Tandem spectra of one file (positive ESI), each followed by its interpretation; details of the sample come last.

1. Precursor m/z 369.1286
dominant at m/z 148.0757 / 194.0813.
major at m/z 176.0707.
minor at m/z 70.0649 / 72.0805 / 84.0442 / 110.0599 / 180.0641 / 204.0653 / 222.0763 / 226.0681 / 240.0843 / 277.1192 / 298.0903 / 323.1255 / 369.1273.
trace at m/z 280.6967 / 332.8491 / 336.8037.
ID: Tentative composition C16H21N2O8+. tR 2.3 min.

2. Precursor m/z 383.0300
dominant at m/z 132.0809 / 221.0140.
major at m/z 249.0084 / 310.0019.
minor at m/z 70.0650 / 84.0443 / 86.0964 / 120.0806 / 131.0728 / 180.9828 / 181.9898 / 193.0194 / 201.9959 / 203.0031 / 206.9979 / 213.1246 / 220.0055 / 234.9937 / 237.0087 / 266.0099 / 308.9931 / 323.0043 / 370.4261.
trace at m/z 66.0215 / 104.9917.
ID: Formula candidates: C13H11N4O8S+ (score 0.10, explains 89%). Fragments with one fitting formula: 132.0809 C9H10N+, 86.0964 C5H12N+, 70.0650 C4H8N+. tR 2.3 min.

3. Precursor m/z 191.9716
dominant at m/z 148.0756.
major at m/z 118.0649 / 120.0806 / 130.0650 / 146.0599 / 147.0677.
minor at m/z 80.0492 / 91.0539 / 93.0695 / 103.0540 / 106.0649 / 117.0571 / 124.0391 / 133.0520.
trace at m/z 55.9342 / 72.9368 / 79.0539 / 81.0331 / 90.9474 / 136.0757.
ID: No annotation. tR 2.3 min.

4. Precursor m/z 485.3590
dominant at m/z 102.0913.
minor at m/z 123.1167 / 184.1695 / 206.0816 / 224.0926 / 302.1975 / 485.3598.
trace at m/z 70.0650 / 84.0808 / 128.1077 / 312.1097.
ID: [M+H]+ of C26H48N2O6, probably CC1(C)CC(OC(=O)CCC(=O)OC2CC(C)(C)N(CCO)C(C)(C)C2)CC(C)(C)N1CCO. tR 2.4 min.
Possible structures for C26H48N2O6 [M+H]+ (probability): CC1(C)CC(OC(=O)CCC(=O)OC2CC(C)(C)N(CCO)C(C)(C)C2)CC(C)(C)N1CCO: 0.71 | CCON1C(C)(C)CC(OC(=O)CCC(=O)OC2CC(C)(C)N(OCC)C(C)(C)C2)CC1(C)C: 0.04 | none of these: 0.25

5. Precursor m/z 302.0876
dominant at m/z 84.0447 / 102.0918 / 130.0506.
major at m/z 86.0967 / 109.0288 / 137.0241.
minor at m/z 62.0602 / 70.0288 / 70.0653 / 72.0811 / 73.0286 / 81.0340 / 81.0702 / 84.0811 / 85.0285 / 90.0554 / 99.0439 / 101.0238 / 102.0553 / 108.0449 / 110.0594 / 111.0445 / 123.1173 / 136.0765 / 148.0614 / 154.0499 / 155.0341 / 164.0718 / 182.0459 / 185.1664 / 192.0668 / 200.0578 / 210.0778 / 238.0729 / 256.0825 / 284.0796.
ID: Main product ions: 102.0918 C5H12NO+, 84.0447 C4H6NO+. C12H16NO8+; most likely C12H15NO8 as [M+H]+. No structure assigned. Class: Carboxylic acids and derivatives. tR 2.4 min.

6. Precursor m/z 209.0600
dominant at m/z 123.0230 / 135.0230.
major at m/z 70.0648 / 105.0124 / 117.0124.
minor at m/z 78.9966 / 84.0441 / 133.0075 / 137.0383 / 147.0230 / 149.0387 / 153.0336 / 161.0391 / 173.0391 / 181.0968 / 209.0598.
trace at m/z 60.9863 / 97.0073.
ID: Neutral losses: 2 H2O to 173.0391. Fragments with one fitting formula: 84.0441 C4H6NO+, 70.0648 C4H8N+. tR 2.4 min.

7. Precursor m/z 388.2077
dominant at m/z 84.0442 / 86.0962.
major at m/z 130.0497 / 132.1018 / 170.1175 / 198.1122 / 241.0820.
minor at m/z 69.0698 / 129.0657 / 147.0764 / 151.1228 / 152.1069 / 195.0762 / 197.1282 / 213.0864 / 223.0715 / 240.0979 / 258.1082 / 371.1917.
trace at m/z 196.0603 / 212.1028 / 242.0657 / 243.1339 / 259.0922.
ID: Fragments: 86.0962 C5H12N+, 84.0442 C4H6NO+. Tentative composition C17H30N3O7+. tR 2.4 min.

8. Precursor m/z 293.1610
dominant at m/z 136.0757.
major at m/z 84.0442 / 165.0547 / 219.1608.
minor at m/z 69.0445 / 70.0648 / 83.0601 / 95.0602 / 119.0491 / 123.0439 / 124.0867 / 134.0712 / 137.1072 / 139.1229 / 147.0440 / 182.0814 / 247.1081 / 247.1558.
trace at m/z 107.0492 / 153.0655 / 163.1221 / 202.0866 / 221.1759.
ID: Tentative composition C14H21N4O3+. This ion alone may not settle the call. tR 2.4 min.

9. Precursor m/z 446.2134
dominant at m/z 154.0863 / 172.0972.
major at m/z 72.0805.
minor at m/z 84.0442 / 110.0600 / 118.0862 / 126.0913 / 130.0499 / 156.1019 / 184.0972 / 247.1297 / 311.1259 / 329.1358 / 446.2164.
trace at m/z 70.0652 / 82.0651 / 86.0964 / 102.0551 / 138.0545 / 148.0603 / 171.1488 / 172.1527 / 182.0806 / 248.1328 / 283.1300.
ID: Fragments with one fitting formula: 154.0863 C8H12NO2+, 118.0862 C5H12NO2+, 72.0805 C4H10N+. tR 2.4 min.

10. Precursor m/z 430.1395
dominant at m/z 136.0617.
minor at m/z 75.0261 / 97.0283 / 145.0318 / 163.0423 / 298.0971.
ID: Fragment formulas: 163.0423 C6H11O3S+, 145.0318 C6H9O2S+, 136.0617 C5H6N5+, 97.0283 C5H5O2+. C16H24N5O7S+; most likely C16H23N5O7S as [M+H]+. No structure assigned. Class: 5'-deoxyribonucleosides. tR 2.4 min.
Possible structures for C16H23N5O7S [M+H]+ (probability): CSCC1OC(n2cnc3c(NC4OC(CO)C(O)C4O)ncnc32)C(O)C1O (in silico): 0.20 | none of these: 0.80

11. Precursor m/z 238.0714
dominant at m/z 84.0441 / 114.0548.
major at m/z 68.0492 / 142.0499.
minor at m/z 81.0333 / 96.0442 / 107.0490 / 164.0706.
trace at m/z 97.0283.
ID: Peaks explained: 114.0548 C5H8NO2+, 84.0441 C4H6NO+. Tentatively O=C(CN1C(=O)CCC1C(=O)O)c1ccco1 (C11H11NO5, [M+H]+). tR 2.5 min.
Possible structures for C11H11NO5 [M+H]+ (probability): O=C(CN1C(=O)CCC1C(=O)O)c1ccco1: 0.53 | none of these: 0.47

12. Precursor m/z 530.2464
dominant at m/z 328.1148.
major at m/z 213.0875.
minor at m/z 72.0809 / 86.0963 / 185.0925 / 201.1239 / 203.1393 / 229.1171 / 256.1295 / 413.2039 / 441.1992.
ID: Fragments with one fitting formula: 86.0963 C5H12N+, 72.0809 C4H10N+. tR 2.5 min.

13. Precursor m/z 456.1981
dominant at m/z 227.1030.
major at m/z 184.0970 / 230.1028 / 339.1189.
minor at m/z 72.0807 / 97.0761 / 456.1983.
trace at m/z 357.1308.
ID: Formula candidates: C20H30N3O9+ (score 0.60, explains 88%). Fragments with one fitting formula: 97.0761 C5H9N2+, 72.0807 C4H10N+. tR 2.6 min.

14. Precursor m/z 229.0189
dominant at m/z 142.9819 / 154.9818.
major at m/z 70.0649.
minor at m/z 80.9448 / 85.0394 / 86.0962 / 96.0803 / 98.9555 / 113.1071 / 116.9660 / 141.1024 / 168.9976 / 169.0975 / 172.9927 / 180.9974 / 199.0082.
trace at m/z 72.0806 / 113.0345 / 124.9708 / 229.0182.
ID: Neutral losses: CH2O to 199.0082, C2H4O2 to 168.9976. tR 2.7 min.

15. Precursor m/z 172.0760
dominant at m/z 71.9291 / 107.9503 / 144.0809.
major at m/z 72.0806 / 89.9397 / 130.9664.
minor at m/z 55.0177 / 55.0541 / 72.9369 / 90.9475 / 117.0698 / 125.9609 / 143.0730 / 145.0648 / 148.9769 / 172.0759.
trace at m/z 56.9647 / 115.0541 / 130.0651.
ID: Composition C11H10NO+; not identified further. A better scan would help confirm this. Some main peaks are unassigned, so the spectrum may be mixed. tR 2.7 min.

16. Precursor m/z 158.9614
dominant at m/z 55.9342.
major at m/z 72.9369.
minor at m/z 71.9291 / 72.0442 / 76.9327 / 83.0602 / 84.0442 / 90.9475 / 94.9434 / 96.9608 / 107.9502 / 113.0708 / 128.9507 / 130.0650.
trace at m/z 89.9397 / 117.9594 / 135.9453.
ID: Likely inorganic or metal-containing ion. tR 2.7 min.

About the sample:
Species: Amycolatopsis japonicum
Instrument: Orbitrap ID-X
Preparation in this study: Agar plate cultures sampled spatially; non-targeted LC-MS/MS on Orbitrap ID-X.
Setting: agar plate
Genotype: EDDS gene deletion mutant
Project: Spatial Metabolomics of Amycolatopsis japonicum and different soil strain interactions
